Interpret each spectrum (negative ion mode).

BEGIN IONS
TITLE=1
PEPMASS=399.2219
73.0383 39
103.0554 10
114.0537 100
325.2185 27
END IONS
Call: Ion C18H31N4O6-, likely [M-H]- of C18H32N4O6; structure open. Likely class: Polypeptides. A better scan would help confirm this. Observed at 4.3 min. CE 30.
Assigned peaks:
- 103.0554 C8H7-

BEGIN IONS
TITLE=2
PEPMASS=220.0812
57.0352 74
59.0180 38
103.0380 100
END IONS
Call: Ion formula probably C8H14NO6-. Observed at 4.3 min. CE 30.

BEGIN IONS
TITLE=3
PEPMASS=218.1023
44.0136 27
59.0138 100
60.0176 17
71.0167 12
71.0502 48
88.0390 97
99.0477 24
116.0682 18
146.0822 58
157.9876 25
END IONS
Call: [M-H]- of C9H17NO5, probably pantothenic acid, CC(C)(CO)C(O)C(=O)NCCC(=O)O. A better scan would help confirm this. Observed at 4.3 min. CE 30.
Assigned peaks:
- 44.0136 CH2NO-
- 59.0138 C2H3O2- acetate or sugar cross-ring ion
- 71.0502 C4H7O-
- 146.0822 C6H12NO3- (C3H4O2 lost)
Chance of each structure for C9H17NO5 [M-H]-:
- pantothenic acid, CC(C)(CO)C(O)C(=O)NCCC(=O)O, p=0.72
- CC(C)(CO)C(O)C(=O)OCCC(N)=O, p=0.03
- none of these, p=0.25

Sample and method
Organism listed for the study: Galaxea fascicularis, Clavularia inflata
MS platform: ABI Sciex 6600 TripleTOF
Method: HILIC, negative mode
Treatment: heat stress (33 °C)
Time: 72 h
Material: whole coral holobiont
This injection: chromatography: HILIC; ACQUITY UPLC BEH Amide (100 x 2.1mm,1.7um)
Data set: Lineage-Specific Thermal Tolerance Mechanisms in Stony and Soft Corals: Insights from Photophysiology and Metabolomics
Repository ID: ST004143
